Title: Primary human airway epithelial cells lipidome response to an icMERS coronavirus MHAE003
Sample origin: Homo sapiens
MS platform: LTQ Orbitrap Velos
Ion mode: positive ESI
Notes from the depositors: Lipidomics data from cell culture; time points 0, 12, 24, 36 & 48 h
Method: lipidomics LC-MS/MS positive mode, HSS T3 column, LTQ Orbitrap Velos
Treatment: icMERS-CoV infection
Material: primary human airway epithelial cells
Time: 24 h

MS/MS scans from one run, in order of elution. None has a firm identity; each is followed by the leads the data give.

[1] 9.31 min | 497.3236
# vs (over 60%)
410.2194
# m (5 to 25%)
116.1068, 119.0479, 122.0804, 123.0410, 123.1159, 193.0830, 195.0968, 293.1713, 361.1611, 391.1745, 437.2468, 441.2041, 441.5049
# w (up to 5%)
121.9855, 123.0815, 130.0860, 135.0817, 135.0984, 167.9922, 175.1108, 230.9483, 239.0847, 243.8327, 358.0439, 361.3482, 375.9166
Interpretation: Low-mass fragments fit 123.1159 C9H15+, 122.0804 C4H12NO3+, 116.1068 C6H14NO+. Formula: undetermined. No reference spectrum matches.

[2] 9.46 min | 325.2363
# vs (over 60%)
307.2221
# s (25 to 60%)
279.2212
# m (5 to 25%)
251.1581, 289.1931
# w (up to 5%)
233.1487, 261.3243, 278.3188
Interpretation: Composition C19H33O4+; not identified further. A better scan would help confirm this.

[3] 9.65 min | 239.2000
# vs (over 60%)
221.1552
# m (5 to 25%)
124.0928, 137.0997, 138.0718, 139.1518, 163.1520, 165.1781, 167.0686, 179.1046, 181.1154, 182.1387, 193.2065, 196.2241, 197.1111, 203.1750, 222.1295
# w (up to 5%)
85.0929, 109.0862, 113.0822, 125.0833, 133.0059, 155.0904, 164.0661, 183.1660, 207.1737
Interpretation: Ion formula probably C15H27O2+. A better scan would help confirm this. Some main peaks are unassigned, so the spectrum may be mixed.

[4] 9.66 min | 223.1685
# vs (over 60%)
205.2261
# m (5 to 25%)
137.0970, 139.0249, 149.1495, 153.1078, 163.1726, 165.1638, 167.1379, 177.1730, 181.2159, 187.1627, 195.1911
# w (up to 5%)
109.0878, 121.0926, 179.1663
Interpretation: Composition C14H23O2+; not identified further. A better scan would help confirm this. Some main peaks are unassigned, so the spectrum may be mixed.

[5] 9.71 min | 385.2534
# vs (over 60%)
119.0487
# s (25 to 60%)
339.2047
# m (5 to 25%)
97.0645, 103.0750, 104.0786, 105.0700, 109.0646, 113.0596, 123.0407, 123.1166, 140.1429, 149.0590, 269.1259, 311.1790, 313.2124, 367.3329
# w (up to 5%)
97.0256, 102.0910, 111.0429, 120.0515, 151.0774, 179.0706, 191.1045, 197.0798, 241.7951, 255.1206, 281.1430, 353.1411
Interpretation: Low-mass fragments fit 140.1429 C9H18N+, 123.1166 C9H15+, 113.0596 C6H9O2+, 109.0646 C7H9O+, 105.0700 C8H9+. Formula: undetermined. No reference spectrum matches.

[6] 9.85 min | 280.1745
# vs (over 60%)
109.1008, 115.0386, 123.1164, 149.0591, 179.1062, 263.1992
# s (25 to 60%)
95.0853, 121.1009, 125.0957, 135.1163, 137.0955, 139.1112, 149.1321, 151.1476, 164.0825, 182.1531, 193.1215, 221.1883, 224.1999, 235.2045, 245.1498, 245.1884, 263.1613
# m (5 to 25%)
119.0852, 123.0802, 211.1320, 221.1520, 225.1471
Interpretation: Low-mass fragments fit 149.1321 C11H17+, 123.1164 C9H15+, 123.0802 C8H11O+, 121.1009 C9H13+, 119.0852 C9H11+, 109.1008 C8H13+, 95.0853 C7H11+. Formula: undetermined. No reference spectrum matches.

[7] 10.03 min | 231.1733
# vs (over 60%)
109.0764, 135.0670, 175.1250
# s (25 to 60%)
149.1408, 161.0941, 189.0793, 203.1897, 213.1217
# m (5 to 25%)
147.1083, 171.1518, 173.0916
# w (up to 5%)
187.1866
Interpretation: Composition C16H23O+; not identified further. A better scan would help confirm this. Some main peaks are unassigned, so the spectrum may be mixed.

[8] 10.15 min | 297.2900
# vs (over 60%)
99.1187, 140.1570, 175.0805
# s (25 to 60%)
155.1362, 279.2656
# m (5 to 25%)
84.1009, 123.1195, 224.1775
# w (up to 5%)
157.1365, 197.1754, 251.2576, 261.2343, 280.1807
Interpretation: Ion formula probably C18H37N2O+. A better scan would help confirm this. Some main peaks are unassigned, so the spectrum may be mixed.

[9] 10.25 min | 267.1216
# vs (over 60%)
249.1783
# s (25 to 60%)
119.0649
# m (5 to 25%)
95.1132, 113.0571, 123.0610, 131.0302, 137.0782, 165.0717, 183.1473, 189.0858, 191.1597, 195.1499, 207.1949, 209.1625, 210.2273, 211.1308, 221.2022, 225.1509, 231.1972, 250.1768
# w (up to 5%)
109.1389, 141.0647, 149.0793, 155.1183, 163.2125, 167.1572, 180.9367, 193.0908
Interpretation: Ion formula probably C14H19O5+. A better scan would help confirm this. Some main peaks are unassigned, so the spectrum may be mixed.

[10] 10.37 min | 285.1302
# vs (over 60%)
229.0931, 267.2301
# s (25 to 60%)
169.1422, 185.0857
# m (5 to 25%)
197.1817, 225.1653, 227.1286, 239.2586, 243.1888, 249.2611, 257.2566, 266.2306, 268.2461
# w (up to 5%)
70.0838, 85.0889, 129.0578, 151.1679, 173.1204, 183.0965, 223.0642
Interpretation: Composition C12H22NaO6+; not identified further. A better scan would help confirm this. Some main peaks are unassigned, so the spectrum may be mixed.

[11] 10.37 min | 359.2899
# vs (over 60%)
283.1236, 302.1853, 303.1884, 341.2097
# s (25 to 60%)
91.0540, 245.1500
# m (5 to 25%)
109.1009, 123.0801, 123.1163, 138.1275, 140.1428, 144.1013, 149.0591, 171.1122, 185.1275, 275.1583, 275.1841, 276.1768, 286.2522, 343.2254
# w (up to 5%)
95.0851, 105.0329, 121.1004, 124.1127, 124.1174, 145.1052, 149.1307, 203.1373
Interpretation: Low-mass fragments fit 140.1428 C9H18N+, 138.1275 C9H16N+, 123.1163 C9H15+, 109.1009 C8H13+, 91.0540 C7H7+. Possible markers: 91.0540 (benzyl or tropylium). Formula: undetermined. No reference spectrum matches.

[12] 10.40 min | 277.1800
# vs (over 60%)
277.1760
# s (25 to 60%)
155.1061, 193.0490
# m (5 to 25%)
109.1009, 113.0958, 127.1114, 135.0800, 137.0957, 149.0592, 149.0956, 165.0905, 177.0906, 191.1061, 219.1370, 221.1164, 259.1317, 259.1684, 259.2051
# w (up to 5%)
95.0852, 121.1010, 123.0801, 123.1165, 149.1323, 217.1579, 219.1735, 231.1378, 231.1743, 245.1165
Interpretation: Losses from the precursor: CH2O2 to 231.1743, C2H6O to 231.1378. Low-mass fragments fit 149.1323 C11H17+, 123.1165 C9H15+, 121.1010 C9H13+, 109.1009 C8H13+, 95.0852 C7H11+. Formula: undetermined. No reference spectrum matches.

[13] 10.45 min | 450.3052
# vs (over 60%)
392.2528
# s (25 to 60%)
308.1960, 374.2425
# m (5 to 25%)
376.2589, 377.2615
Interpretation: Formula: undetermined. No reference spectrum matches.

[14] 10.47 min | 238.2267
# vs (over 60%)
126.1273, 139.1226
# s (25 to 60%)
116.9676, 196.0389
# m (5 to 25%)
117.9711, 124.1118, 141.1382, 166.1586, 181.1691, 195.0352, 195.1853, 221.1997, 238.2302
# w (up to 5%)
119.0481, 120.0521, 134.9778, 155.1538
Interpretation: Ion formula probably C14H28N3+. Confidence 0.51.
Peak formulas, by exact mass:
  m/z 124.1118 C8H14N+ (C6H14N2 lost)
  m/z 126.1273 C8H16N+ (C6H12N2 lost)
  m/z 139.1226 C8H15N2+ (C6H13N lost)
  m/z 141.1382 C8H17N2+ (C6H11N lost)
  m/z 166.1586 C11H20N+ (C3H8N2 lost)
  m/z 181.1691 C11H21N2+ (C3H7N lost)
  m/z 195.1853 C12H23N2+ (C2H5N lost)
  m/z 221.1997 C14H25N2+ (NH3 lost)

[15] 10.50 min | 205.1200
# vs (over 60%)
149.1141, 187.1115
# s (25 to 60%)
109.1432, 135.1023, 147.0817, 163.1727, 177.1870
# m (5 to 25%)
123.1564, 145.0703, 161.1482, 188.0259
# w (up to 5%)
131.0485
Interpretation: Composition C13H17O2+; not identified further. A better scan would help confirm this. Some main peaks are unassigned, so the spectrum may be mixed.

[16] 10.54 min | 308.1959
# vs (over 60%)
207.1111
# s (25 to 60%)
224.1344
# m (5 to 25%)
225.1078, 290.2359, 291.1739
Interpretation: Likely formula C16H25N3O3 ([M+H]+, ion C16H26N3O3+). A better scan would help confirm this. Confidence 0.71.
Peak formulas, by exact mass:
  m/z 207.1111 C11H15N2O2+ (C5H11NO lost)

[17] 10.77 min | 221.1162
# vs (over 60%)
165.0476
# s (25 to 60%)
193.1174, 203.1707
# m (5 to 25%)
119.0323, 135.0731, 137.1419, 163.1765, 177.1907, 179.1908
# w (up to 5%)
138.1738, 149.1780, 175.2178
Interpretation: Composition C13H17O3+; not identified further. A better scan would help confirm this. Some main peaks are unassigned, so the spectrum may be mixed.

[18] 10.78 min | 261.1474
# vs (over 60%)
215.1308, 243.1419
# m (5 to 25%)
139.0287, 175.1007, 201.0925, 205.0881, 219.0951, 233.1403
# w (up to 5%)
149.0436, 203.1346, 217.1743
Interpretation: Composition C16H21O3+; not identified further. A better scan would help confirm this. Some main peaks are unassigned, so the spectrum may be mixed.

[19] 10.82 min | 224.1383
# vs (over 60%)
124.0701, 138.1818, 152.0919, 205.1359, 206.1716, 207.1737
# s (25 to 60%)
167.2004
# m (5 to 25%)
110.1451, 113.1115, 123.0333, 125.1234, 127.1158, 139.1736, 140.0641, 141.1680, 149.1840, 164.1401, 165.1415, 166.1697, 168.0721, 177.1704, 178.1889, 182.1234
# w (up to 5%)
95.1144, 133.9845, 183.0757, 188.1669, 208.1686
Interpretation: Composition C11H18N3O2+; not identified further. A better scan would help confirm this. Some main peaks are unassigned, so the spectrum may be mixed.
